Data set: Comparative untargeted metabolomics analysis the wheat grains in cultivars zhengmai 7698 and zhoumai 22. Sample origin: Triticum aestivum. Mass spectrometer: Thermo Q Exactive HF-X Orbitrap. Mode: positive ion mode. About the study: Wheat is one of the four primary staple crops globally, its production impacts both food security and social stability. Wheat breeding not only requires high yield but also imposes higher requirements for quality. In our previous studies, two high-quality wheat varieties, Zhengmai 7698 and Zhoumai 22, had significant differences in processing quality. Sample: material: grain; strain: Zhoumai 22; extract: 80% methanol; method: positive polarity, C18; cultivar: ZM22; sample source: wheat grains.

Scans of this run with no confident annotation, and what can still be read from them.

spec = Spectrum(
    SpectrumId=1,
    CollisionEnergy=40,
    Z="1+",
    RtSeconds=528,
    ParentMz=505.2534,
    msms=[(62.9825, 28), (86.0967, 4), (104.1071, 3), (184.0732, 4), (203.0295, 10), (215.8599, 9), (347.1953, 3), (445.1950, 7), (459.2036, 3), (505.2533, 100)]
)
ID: By mass alone: 104.1071 C5H14NO+, 86.0967 C5H12N+. No formula scored well. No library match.

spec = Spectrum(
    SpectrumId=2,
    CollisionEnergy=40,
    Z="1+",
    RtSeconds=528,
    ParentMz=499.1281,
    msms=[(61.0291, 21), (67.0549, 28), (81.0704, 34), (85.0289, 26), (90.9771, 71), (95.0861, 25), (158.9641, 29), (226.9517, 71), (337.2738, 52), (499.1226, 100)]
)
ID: By mass alone: 95.0861 C7H11+, 85.0289 C4H5O2+, 81.0704 C6H9+, 67.0549 C5H7+, 61.0291 C2H5O2+. No formula scored well. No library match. The spectrum may be mixed.

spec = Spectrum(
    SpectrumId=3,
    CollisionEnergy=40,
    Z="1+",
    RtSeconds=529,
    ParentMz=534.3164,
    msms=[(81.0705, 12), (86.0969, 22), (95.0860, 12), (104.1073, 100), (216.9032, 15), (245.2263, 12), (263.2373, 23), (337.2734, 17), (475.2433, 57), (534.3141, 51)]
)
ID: Precursor loses C3H9N to 475.2433. By mass alone: 104.1073 C5H14NO+, 95.0860 C7H11+, 86.0969 C5H12N+, 81.0705 C6H9+. Possible markers: 104.1073 (choline), 86.0969 (leucine or isoleucine immonium). No formula scored well. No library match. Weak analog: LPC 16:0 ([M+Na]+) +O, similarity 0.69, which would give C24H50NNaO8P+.

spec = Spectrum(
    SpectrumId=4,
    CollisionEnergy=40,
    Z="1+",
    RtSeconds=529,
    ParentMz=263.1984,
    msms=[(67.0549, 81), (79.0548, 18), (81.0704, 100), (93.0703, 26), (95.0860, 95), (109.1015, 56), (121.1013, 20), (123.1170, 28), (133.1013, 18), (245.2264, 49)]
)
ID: By mass alone: 123.1170 C9H15+, 109.1015 C8H13+, 95.0860 C7H11+, 81.0704 C6H9+, 67.0549 C5H7+. No formula scored well. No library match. The spectrum may be mixed.

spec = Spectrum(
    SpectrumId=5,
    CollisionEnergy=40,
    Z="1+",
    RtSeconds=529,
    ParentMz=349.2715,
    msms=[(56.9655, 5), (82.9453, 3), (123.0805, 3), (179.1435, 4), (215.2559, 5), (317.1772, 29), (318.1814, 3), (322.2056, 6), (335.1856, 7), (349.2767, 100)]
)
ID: By mass alone: 123.0805 C8H11O+. No formula scored well. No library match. The spectrum may be mixed.

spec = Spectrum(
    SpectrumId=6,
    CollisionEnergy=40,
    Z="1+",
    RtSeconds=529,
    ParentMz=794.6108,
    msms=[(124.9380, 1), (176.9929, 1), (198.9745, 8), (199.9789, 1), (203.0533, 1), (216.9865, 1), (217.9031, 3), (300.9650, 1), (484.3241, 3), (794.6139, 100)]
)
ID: The ion is C44H85NNaO9+. This ion alone may not settle the call.

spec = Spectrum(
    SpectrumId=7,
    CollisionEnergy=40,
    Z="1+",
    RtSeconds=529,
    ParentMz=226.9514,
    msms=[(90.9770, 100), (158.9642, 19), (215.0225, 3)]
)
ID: Likely salt cluster ion: C3HO4F3Na3+. A better scan would help confirm this. Estimated probability 0.95.

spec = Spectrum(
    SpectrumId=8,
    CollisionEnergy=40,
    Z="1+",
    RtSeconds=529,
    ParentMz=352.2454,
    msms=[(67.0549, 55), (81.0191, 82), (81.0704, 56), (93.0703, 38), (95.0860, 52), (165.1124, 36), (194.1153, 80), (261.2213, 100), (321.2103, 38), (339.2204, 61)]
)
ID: By mass alone: 95.0860 C7H11+, 93.0703 C7H9+, 81.0704 C6H9+, 67.0549 C5H7+. No formula scored well. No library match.

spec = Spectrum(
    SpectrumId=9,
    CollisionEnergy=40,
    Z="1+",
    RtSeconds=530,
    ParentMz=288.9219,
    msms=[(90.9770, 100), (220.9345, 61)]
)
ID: Reads as inorganic or metal-containing ion. A better scan would help confirm this. Estimated probability 0.78.

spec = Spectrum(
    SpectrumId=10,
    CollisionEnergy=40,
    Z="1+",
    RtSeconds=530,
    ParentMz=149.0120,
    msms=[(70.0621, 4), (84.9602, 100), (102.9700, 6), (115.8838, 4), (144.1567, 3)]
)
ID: Reads as inorganic or metal-containing ion. Estimated probability 0.65.

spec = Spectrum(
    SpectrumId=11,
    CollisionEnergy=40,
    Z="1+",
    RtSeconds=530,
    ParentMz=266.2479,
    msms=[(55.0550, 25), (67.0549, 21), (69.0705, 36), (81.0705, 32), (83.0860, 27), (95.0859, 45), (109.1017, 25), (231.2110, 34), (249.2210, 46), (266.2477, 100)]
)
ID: The ion is C17H32NO+. Estimated probability 0.99.
Assigned peaks: 266.2477 C17H32NO+ (precursor); 231.2110 C17H27+ (H2O + NH3 lost); 109.1017 C8H13+; 95.0859 C7H11+; 83.0860 C6H11+; 81.0705 C6H9+; 69.0705 C5H9+; 67.0549 C5H7+; 55.0550 C4H7+

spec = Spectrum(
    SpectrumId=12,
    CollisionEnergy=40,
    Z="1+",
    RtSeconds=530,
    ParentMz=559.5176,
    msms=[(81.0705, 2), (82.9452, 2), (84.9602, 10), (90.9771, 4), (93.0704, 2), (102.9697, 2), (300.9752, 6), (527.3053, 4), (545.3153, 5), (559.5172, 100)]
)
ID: By mass alone: 93.0704 C7H9+, 81.0705 C6H9+. No formula scored well. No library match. The spectrum may be mixed.

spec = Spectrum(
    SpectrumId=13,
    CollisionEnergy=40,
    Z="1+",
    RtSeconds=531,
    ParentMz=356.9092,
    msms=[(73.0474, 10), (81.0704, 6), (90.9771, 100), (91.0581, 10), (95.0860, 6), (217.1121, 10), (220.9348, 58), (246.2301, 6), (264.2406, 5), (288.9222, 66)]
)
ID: By mass alone: 95.0860 C7H11+, 81.0704 C6H9+. No formula scored well. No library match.

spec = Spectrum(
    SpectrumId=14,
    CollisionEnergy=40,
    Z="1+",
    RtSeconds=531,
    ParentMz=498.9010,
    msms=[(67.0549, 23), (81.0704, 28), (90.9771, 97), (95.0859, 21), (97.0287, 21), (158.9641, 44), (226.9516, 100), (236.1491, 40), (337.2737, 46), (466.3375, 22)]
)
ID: By mass alone: 97.0287 C5H5O2+, 95.0859 C7H11+, 81.0704 C6H9+, 67.0549 C5H7+. No formula scored well. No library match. The spectrum may be mixed.

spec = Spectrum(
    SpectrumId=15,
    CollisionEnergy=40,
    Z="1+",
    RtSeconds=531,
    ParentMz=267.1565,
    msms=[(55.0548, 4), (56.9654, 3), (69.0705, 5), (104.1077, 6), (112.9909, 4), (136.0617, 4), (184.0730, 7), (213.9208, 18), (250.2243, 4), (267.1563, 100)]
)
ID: By mass alone: 104.1077 C5H14NO+, 69.0705 C5H9+, 55.0548 C4H7+. Possible markers: 104.1077 (choline). No formula scored well. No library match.

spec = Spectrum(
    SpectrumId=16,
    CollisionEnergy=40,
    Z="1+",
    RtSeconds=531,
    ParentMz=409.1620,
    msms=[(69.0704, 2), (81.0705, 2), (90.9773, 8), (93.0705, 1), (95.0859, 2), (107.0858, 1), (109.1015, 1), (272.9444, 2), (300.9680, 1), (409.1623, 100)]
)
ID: By mass alone: 109.1015 C8H13+, 107.0858 C8H11+, 95.0859 C7H11+, 93.0705 C7H9+, 81.0705 C6H9+, 69.0704 C5H9+. No formula scored well. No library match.

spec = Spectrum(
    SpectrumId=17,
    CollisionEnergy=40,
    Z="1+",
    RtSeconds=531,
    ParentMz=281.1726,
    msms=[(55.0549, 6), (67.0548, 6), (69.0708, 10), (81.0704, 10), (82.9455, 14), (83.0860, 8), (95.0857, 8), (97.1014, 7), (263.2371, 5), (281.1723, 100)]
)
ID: Likely formula C14H26O4 ([M+Na]+, ion C14H26NaO4+). Estimated probability 0.73.
Assigned peaks: 281.1723 C14H26NaO4+ (precursor); 97.1014 C7H13+; 95.0857 C7H11+; 83.0860 C6H11+; 81.0704 C6H9+; 69.0708 C5H9+; 67.0548 C5H7+; 55.0549 C4H7+

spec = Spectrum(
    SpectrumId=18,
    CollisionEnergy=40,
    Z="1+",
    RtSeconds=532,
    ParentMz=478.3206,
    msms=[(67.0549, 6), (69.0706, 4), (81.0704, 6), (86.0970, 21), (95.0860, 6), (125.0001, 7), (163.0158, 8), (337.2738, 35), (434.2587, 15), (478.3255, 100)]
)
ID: By mass alone: 95.0860 C7H11+, 86.0970 C5H12N+, 81.0704 C6H9+, 69.0706 C5H9+, 67.0549 C5H7+. No formula scored well. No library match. The spectrum may be mixed.

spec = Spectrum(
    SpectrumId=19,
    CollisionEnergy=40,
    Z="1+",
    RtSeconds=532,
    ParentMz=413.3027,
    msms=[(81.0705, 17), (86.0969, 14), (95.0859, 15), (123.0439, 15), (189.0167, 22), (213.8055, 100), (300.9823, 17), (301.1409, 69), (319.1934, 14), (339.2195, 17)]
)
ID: By mass alone: 95.0859 C7H11+, 86.0969 C5H12N+, 81.0705 C6H9+. No formula scored well. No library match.

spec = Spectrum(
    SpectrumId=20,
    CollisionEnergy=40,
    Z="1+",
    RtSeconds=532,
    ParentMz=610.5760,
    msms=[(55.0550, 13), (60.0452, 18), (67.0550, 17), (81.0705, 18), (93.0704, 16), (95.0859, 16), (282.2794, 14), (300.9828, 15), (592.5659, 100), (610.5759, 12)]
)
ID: The ion is C38H76NO4+. Estimated probability 1.00.
Assigned peaks: 610.5759 C38H76NO4+ (precursor); 282.2794 C18H36NO+; 95.0859 C7H11+; 93.0704 C7H9+; 81.0705 C6H9+; 67.0550 C5H7+; 60.0452 C2H6NO+; 55.0550 C4H7+

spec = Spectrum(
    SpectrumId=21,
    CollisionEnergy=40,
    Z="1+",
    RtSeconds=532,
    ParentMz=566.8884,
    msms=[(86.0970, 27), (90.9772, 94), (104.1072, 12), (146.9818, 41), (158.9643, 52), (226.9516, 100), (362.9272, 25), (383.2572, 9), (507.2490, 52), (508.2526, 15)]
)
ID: By mass alone: 104.1072 C5H14NO+, 86.0970 C5H12N+. No formula scored well. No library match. The spectrum may be mixed.

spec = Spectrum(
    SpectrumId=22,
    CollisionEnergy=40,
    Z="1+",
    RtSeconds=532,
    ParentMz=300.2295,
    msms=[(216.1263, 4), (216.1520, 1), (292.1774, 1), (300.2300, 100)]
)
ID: The ion is C18H31NNaO+. This ion alone may not settle the call.

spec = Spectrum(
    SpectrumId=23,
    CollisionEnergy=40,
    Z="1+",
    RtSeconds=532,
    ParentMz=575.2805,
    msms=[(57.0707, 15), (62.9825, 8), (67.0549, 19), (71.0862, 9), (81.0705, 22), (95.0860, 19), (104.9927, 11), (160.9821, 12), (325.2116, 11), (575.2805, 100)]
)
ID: By mass alone: 95.0860 C7H11+, 81.0705 C6H9+, 71.0862 C5H11+, 67.0549 C5H7+. No formula scored well. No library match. The spectrum may be mixed.

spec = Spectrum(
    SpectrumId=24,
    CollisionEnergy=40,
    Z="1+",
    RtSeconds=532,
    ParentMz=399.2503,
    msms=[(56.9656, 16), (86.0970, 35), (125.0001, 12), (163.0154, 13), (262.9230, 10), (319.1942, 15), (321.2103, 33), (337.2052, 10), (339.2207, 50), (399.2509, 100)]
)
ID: By mass alone: 86.0970 C5H12N+. No formula scored well. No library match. The spectrum may be mixed.

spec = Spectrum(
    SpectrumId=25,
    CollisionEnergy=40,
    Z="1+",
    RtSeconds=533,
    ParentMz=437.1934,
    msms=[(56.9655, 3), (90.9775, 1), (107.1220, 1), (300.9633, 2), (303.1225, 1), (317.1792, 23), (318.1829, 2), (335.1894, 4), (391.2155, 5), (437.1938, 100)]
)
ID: Best ion formula, uncertain: C24H30NaO6+. A better scan would help confirm this.

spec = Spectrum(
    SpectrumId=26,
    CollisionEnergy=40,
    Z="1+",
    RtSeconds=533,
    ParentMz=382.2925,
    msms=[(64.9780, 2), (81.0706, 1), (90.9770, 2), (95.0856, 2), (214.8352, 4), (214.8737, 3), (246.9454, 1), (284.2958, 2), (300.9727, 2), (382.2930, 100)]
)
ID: By mass alone: 95.0856 C7H11+, 81.0706 C6H9+. No formula scored well. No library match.

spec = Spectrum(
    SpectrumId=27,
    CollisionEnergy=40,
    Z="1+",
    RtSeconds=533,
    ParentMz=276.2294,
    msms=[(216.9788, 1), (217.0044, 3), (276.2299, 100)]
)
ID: The ion is C16H31NNaO+. This ion alone may not settle the call.

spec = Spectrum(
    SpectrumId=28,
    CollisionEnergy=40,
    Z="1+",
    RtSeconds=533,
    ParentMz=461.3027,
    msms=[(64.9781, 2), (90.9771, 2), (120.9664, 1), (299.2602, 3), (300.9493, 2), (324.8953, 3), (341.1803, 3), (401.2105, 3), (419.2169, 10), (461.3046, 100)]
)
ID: No formula scored well. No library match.

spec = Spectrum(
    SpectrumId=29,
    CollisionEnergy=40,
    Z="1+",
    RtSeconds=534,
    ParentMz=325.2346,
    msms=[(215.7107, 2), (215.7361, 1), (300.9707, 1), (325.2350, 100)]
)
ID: The ion is C17H34NaO4+. This ion alone may not settle the call.

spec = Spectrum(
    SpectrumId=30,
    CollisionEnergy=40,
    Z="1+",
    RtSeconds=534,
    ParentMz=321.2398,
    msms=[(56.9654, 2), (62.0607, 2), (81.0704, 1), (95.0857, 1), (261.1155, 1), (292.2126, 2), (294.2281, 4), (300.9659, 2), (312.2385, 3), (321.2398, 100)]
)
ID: Best ion formula, uncertain: C18H34NaO3+. The call may need more than this one scan.

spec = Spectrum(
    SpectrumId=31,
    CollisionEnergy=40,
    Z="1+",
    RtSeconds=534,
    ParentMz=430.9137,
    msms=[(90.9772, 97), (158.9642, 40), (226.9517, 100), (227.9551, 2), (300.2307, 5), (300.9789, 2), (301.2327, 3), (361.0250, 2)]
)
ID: Reads as inorganic or metal-containing ion. Estimated probability 0.80.

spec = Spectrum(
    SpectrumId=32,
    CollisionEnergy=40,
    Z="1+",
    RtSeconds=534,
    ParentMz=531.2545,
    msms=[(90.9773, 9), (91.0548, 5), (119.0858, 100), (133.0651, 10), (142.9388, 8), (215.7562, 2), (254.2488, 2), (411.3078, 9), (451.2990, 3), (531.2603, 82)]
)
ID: By mass alone: 119.0858 C9H11+. Ranked ion formulas (unconfirmed): C24H39N2O11+ (score 0.35, explains 66%). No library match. The spectrum may be mixed.

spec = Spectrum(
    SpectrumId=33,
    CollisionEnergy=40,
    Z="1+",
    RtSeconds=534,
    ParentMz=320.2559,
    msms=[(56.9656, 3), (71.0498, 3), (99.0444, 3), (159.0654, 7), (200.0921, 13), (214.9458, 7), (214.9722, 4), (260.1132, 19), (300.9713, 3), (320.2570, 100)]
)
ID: By mass alone: 99.0444 C5H7O2+, 71.0498 C4H7O+. No formula scored well. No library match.

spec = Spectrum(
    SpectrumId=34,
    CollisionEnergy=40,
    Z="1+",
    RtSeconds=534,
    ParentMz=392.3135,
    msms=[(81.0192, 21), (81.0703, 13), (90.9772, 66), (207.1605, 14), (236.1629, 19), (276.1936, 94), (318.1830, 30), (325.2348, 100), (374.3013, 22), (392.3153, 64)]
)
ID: By mass alone: 81.0703 C6H9+. No formula scored well. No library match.
